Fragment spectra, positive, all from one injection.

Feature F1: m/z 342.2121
342.212   7 [C14H32NO8+ (precursor)]
314.881   8
297.154   64 [C12H25O8+]
279.143   11 [C12H23O7+]
269.159   12 [C11H25O7+]
251.149   13 [C11H23O6+]
235.117   4
229.155   11
191.091   11
177.112   19 [C8H17O4+]
175.096   14 [C8H15O4+]
165.112   5 [C7H17O4+]
163.096   10 [C7H15O4+]
147.065   13 [C6H11O4+]
133.086   38
131.070   23 [C6H11O3+]
103.075   7 [C5H11O2+]
103.039   100 [C4H7O3+]
89.060   65 [C4H9O2+]
87.044   23 [C4H7O2+]
70.065   14
59.050   4
-> [M+NH4]+ of C14H28O8; a weak lead is CCOC(=O)COCCOCCOCCOCCOCCO or something close to it. Retention 1.5 min.
Ranked candidates for C14H28O8 [M+NH4]+: CCOC(=O)COCCOCCOCCOCCOCCO (42%) | not listed (58%)

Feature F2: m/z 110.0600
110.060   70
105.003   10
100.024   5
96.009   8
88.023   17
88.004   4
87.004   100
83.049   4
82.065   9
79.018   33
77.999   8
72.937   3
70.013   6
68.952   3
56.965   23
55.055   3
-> Composition C6H8NO+; not identified further. May be an in-source fragment. Some main peaks are unassigned, so the spectrum may be mixed. Retention 1.5 min.

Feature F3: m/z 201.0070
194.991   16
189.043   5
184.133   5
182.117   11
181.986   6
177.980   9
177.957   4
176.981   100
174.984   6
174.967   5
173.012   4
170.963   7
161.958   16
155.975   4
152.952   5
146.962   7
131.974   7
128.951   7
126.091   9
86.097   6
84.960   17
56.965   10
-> Likely inorganic or metal-containing ion. Retention 1.6 min.

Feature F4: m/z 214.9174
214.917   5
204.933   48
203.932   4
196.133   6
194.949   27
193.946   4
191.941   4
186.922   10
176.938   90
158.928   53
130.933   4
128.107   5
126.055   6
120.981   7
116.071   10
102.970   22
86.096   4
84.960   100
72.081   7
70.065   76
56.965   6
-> Likely inorganic or metal-containing ion. Retention 1.6 min.

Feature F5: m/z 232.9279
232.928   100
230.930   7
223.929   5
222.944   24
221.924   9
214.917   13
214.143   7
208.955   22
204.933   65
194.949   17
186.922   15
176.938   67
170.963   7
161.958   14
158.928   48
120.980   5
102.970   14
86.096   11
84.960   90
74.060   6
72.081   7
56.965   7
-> Likely inorganic or metal-containing ion. Retention 1.6 min.

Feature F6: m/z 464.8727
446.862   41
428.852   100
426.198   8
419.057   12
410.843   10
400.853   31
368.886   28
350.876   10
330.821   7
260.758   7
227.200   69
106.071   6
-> Likely inorganic or metal-containing ion. Retention 1.3 min.

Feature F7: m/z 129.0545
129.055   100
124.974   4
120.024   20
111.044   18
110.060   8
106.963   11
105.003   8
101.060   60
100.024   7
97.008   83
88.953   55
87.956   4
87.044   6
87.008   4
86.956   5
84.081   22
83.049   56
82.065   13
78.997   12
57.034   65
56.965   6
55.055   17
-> Neutral losses: H2O to 111.044, CO to 101.060, CH2O2 to 83.049, C2H2O3 to 55.055. Low-mass fragments fit 111.044 C6H7O2+, 101.060 C5H9O2+, 87.044 C4H7O2+, 83.049 C5H7O+, 57.034 C3H5O+, 55.055 C4H7+. Retention 1.4 min.

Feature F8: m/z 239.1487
239.147   5 [C10H23O6+ (precursor)]
234.962   11
217.039   5
216.951   11
195.123   3
133.086   38
102.970   4
89.060   100 [C4H9O2+]
87.044   5 [C4H7O2+]
84.960   17
-> Likely pentaethylene glycol, OCCOCCOCCOCCOCCO (C10H22O6, [M+H]+). Likely class: Organooxygen compounds. Retention 1.5 min.
Ranked candidates for C10H22O6 [M+H]+: pentaethylene glycol, OCCOCCOCCOCCOCCO (87%) | not listed (13%)

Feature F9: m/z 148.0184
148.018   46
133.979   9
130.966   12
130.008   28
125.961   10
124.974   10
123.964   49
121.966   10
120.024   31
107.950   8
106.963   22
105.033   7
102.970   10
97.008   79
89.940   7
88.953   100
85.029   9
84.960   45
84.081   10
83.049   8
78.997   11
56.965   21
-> Neutral losses: H2O to 130.008, CO to 120.024. Low-mass fragments fit 85.029 C4H5O2+, 83.049 C5H7O+. Retention 1.3 min.

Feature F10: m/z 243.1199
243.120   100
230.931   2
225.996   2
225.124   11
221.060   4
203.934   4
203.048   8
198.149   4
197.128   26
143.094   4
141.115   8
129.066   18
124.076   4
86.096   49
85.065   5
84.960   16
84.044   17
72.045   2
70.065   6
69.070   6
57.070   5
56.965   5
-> Low-mass fragments fit 124.076 C7H10NO+, 86.096 C5H12N+, 85.065 C5H9O+, 84.044 C4H6NO+, 69.070 C5H9+, 57.070 C4H9+. Possible markers: 86.096 (leucine or isoleucine immonium), 84.044 (glutamate or glutamine fragment). Retention 1.5 min.

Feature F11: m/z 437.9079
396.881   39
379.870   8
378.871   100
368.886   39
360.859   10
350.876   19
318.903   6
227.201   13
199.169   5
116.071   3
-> Likely inorganic or metal-containing ion. Retention 1.6 min.

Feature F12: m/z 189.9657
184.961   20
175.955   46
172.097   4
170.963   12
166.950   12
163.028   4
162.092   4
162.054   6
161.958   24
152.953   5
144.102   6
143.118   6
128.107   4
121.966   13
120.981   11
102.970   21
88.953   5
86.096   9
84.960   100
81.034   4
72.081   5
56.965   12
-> Likely inorganic or metal-containing ion. Retention 1.4 min.

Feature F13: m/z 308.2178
308.218   91 [C13H30N3O5+ (precursor)]
304.902   28
290.902   21
290.207   12 [C13H28N3O4+]
272.197   24 [C13H26N3O3+]
260.919   50
251.915   13
239.160   46 [C9H23N2O5+]
234.134   33 [C10H20NO5+]
216.123   52 [C10H18NO4+]
188.176   27 [C9H22N3O+]
185.129   38
178.054   36
146.166   12 [C7H20N3+]
129.139   94 [C7H17N2+]
112.112   100 [C7H14N+]
98.096   25 [C6H12N+]
84.960   25
84.081   65 [C5H10N+]
72.081   49 [C4H10N+]
70.065   13 [C4H8N+]
69.070   22 [C5H9+]
-> Tentative composition C13H30N3O5+. Retention 1.6 min.

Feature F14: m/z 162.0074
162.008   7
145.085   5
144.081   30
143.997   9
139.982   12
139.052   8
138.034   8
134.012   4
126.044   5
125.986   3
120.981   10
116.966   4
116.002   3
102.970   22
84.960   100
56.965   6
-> Likely metal adduct ion. Retention 1.6 min.

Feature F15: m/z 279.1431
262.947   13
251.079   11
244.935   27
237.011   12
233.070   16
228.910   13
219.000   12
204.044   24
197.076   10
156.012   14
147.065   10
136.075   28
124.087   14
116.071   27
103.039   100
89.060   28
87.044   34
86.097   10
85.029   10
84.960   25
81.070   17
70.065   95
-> Low-mass fragments fit 147.065 C6H11O4+, 136.075 C8H10NO+, 124.087 C6H10N3+, 116.071 C5H10NO2+, 103.039 C4H7O3+, 89.060 C4H9O2+, 87.044 C4H7O2+, 86.097 C5H12N+, 85.029 C4H5O2+, 81.070 C6H9+, 70.065 C4H8N+. Possible markers: 136.075 (tyrosine immonium), 89.060 (polyethylene glycol unit), 70.065 (proline immonium). Retention 1.3 min.

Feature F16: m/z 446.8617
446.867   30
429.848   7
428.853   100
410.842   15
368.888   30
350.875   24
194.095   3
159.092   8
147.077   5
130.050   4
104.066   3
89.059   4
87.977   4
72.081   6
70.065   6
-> Likely inorganic or metal-containing ion. Retention 1.4 min.

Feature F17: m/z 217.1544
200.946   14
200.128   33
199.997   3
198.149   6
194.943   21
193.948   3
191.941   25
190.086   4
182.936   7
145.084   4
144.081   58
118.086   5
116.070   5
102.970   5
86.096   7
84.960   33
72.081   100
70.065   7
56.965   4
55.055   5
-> Ion C10H21N2O3+, likely [M+H]+ of C10H20N2O3; structure open. Retention 1.4 min.

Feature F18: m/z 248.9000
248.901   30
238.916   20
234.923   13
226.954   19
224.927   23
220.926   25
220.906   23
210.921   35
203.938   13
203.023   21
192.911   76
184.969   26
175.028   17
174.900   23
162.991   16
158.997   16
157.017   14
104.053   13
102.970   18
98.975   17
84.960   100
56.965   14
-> Likely inorganic or metal-containing ion. Retention 1.3 min.

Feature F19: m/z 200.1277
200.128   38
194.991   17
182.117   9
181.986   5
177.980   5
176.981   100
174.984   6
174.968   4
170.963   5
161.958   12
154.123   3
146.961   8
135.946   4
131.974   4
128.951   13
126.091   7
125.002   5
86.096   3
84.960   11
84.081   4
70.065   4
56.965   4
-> Composition C10H18NO3+; not identified further. A better scan would help confirm this. Some main peaks are unassigned, so the spectrum may be mixed. Retention 1.4 min.

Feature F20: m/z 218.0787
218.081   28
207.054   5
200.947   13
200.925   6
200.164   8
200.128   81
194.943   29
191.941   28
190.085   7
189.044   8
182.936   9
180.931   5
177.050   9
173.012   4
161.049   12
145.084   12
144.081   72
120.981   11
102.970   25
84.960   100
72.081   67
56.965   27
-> Tentative composition C10H13NNaO3+. This ion alone may not settle the call. Retention 1.6 min.

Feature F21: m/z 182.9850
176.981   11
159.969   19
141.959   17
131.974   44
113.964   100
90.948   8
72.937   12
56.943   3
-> Likely inorganic or metal-containing ion. Retention 1.6 min.

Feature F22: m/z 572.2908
277.147   5
276.144   100 [C12H22NO6+]
258.133   51 [C12H20NO5+]
248.149   17 [C11H22NO5+]
240.123   7 [C12H18NO4+]
230.139   46 [C11H20NO4+]
212.127   10 [C11H18NO3+]
210.112   19 [C11H16NO3+]
185.081   6 [C9H13O4+]
164.107   6 [C10H14NO+]
155.070   5 [C8H11O3+]
144.102   9 [C7H14NO2+]
143.070   20 [C7H11O3+]
132.102   18 [C6H14NO2+]
127.039   7 [C6H7O3+]
113.060   12 [C6H9O2+]
101.060   5 [C5H9O2+]
97.028   21 [C5H5O2+]
88.039   6 [C3H6NO2+]
87.044   5 [C4H7O2+]
86.096   16 [C5H12N+]
85.028   21 [C4H5O2+]
-> Tentative composition C24H46NO14+. Retention 1.3 min.

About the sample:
Organism or sample type: Homo sapiens
Instrument: Q Exactive
Study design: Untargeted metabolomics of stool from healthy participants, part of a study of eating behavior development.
Material: stool
Extract: ethanol-water (9:1)
Method: C18 RP-UHPLC, Q Exactive, positive mode
Clinical group: healthy
Project: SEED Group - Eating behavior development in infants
